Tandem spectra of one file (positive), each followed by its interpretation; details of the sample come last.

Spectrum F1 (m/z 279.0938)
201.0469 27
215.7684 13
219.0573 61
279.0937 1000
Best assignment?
Tentatively Triphenylphosphine oxide, O=P(c1ccccc1)(c1ccccc1)c1ccccc1 (C18H15OP, [M+H]+). RT = 0.2 min

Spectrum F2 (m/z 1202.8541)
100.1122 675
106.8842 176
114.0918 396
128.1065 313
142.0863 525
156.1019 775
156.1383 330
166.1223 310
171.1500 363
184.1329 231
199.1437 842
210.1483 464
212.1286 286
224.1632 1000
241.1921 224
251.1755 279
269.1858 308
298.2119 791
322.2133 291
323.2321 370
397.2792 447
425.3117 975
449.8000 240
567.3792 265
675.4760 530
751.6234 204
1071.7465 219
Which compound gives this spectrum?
Ion C62H112N11O12+, likely [M+H]+ of C62H111N11O12; structure open. A better scan would help confirm this. RT = 0.4 min.
Annotated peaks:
  1071.7465 C57H99N8O11+ (loss of C5H13N3O)
  323.2321 C14H27N8O+
  322.2133 C17H28N3O3+
  269.1858 C12H23N5O2+•
  251.1755 C14H23N2O2+
  241.1921 C13H25N2O2+
  224.1632 C9H18N7+
  212.1286 C11H18NO3+
  210.1483 C10H18N4O+•
  171.1500 C9H19N2O+
  166.1223 C8H14N4+•
  156.1383 C9H18NO+
  156.1019 C8H14NO2+
  142.0863 C7H12NO2+
  114.0918 C6H12NO+
  100.1122 C6H14N+

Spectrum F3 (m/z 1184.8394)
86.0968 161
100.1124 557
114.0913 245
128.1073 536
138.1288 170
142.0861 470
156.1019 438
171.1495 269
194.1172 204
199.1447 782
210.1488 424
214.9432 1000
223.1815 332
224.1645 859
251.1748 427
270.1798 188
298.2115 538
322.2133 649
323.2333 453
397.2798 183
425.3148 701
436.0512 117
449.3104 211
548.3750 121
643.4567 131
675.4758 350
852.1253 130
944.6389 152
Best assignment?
Ion formula C62H110N11O11+; adduct and structure open. RT = 0.5 min.
Annotated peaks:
  944.6389 C51H86N5O11+
  323.2333 C18H31N2O3+
  322.2133 C17H28N3O3+
  298.2115 C11H24N9O+
  270.1798 C9H20N9O+
  251.1748 C12H21N5O+•
  224.1645 C13H22NO2+
  223.1815 C13H23N2O+
  210.1488 C12H20NO2+
  199.1447 C10H19N2O2+
  194.1172 C9H14N4O+•
  171.1495 C9H19N2O+
  156.1019 C8H14NO2+
  142.0861 C7H12NO2+
  138.1288 C9H16N+
  128.1073 C7H14NO+
  114.0913 C6H12NO+
  100.1124 C6H14N+
  86.0968 C5H12N+

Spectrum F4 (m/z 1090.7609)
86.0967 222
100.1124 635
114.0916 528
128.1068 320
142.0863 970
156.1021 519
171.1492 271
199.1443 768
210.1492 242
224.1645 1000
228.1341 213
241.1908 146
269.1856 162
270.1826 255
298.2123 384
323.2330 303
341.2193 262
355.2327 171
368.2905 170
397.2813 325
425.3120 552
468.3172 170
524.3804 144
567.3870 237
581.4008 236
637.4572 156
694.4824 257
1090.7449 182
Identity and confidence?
Ion C55H100N11O11+, likely [M+H]+ of C55H99N11O11; structure open. RT = 0.6 min.
Annotated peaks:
  298.2123 C13H26N6O2+•
  270.1826 C13H24N3O3+
  269.1856 C12H23N5O2+•
  224.1645 C13H22NO2+
  210.1492 C12H20NO2+
  199.1443 C10H19N2O2+
  171.1492 C9H19N2O+
  156.1021 C8H14NO2+
  142.0863 C7H12NO2+
  128.1068 C7H14NO+
  114.0916 C6H12NO+
  100.1124 C6H14N+
  86.0967 C5H12N+
Possible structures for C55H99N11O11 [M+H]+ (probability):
  CCC1NC(=O)CN(C)C(=O)C(C(C)C)N(C)C(=O)C(CC(C)C)N(C)C(=O)C(CC(C)C)N(C)C(=O)C(C)NC(=O)C(C)NC(=O)C(CC(C)C)N(C)C(=O)C(C(C)C)NC(=O)C(CC(C)C)N(C)C(=O)CN(C)C1=O (17%)
  something else (83%)

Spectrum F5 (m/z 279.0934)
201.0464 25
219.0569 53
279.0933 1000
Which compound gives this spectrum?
Ion formula C18H16OP+; adduct and structure open. RT = 0.6 min

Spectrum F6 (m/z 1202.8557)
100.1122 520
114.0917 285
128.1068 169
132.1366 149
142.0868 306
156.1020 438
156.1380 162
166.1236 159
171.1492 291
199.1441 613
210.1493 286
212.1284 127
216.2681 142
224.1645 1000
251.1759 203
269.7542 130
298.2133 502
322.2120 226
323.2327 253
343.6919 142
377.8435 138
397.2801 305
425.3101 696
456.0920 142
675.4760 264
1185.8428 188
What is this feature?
Ion C62H112N11O12+, likely [M+H]+ of C62H111N11O12; structure open. A better scan would help confirm this. RT = 0.7 min.
Annotated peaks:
  322.2120 C13H24N9O+
  298.2133 C15H28N3O3+
  251.1759 C14H23N2O2+
  224.1645 C13H22NO2+
  212.1284 C11H18NO3+
  210.1493 C12H20NO2+
  199.1441 C10H19N2O2+
  171.1492 C9H19N2O+
  166.1236 C10H16NO+
  156.1380 C9H18NO+
  156.1020 C8H14NO2+
  142.0868 C7H12NO2+
  128.1068 C7H14NO+
  114.0917 C6H12NO+
  100.1122 C6H14N+

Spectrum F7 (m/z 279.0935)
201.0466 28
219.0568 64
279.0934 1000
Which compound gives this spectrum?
Ion formula C18H16OP+; adduct and structure open. RT = 0.8 min

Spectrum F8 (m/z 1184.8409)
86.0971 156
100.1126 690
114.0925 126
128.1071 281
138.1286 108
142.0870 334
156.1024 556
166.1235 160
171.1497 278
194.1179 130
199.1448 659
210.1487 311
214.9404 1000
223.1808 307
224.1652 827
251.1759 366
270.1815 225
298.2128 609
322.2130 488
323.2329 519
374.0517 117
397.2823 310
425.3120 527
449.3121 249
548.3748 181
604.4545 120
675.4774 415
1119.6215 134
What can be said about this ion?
Ion formula C62H110N11O11+; adduct and structure open. RT = 0.9 min.
Annotated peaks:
  374.0517 C17H12NO9+
  322.2130 C17H28N3O3+
  298.2128 C15H28N3O3+
  270.1815 C13H24N3O3+
  251.1759 C14H23N2O2+
  224.1652 C13H22NO2+
  223.1808 C13H23N2O+
  199.1448 C10H19N2O2+
  194.1179 C11H16NO2+
  171.1497 C9H19N2O+
  166.1235 C10H16NO+
  156.1024 C8H14NO2+
  142.0870 C7H12NO2+
  138.1286 C9H16N+
  128.1071 C7H14NO+
  114.0925 C6H12NO+
  100.1126 C6H14N+
  86.0971 C5H12N+

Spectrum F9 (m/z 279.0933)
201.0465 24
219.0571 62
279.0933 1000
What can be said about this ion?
Ion formula C18H16OP+; adduct and structure open. RT = 1.0 min

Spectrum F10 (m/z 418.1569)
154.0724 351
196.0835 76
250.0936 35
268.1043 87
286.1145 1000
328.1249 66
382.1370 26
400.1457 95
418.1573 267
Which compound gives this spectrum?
Ion C15H24N5O9+, likely [M+H]+ of C15H23N5O9; structure open. RT = 1.1 min.
Annotated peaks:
  418.1573 C15H24N5O9+ precursor
  196.0835 C7H10N5O2+

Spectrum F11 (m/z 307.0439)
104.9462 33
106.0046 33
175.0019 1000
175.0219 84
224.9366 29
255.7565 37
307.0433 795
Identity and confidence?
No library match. Formula candidates: C15H12FO4S+ (64% of fragment height). Precursor loses C5H8O4 to 175.0019. RT = 1.1 min

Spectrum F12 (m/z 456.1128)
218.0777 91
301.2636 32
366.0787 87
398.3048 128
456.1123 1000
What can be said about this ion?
Ion C15H23KN5O9+, likely [M+K]+ of C15H23N5O9; structure open. Another ion of the same compound would help confirm this. RT = 1.1 min.
Annotated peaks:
  456.1123 C15H23KN5O9+ precursor
  218.0777 C7H12N3O5+

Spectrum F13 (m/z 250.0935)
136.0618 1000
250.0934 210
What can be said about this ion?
Tentatively Adenosine, Nc1ncnc2c1ncn2C1OC(CO)C(O)C1O (C10H13N5O4, [M+H-H2O]+). Another ion of the same compound would help confirm this. RT = 1.1 min.
Annotated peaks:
  250.0934 C10H12N5O3+ precursor
  136.0618 C5H6N5+ (loss of C5H6O3)

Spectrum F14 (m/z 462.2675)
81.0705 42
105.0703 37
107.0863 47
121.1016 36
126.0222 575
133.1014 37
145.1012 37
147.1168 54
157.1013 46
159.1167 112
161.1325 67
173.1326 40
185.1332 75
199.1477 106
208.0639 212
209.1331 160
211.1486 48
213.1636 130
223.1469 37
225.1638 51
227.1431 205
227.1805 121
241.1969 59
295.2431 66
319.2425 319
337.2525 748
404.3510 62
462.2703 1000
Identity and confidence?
Best ion formula, uncertain: C26H40NO4S+. RT = 1.2 min.
Annotated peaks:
  462.2703 C26H40NO4S+ precursor
  337.2525 C24H33O+ (loss of C2H7NO3S)
  319.2425 C24H31+ (loss of C2H9NO4S)
  295.2431 C22H31+ (loss of C4H9NO4S)
  241.1969 C18H25+
  227.1805 C17H23+
  227.1431 C16H19O+
  225.1638 C17H21+
  213.1636 C16H21+
  211.1486 C16H19+
  209.1331 C16H17+
  208.0639 C7H14NO4S+
  185.1332 C14H17+
  173.1326 C13H17+
  161.1325 C12H17+
  159.1167 C12H15+
  157.1013 C12H13+
  147.1168 C11H15+
  145.1012 C11H13+
  133.1014 C10H13+
  126.0222 C2H8NO3S+
  121.1016 C9H13+
  107.0863 C8H11+
  105.0703 C8H9+
  81.0705 C6H9+

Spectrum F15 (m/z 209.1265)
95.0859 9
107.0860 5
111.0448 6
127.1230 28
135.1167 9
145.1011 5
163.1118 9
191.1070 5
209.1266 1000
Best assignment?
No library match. No confident formula. By mass alone: 135.1167 C10H15+, 127.1230 C7H15N2+, 95.0859 C7H11+. RT = 1.2 min

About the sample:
Organism or sample type: Mus musculus
Instrument: Thermo Q Exactive HF-X Orbitrap
Sample metadata: strain: C57BL/6J; method: reversed phase C18 lipidomics, positive/negative switching; genotype: p53 K316P mutant; material: liver; extract: water/methanol/MTBE liquid-liquid partition; chromatography: Reversed phase; Acquity BEH C18 (100 x 2.1mm, 1.7um)
Dataset: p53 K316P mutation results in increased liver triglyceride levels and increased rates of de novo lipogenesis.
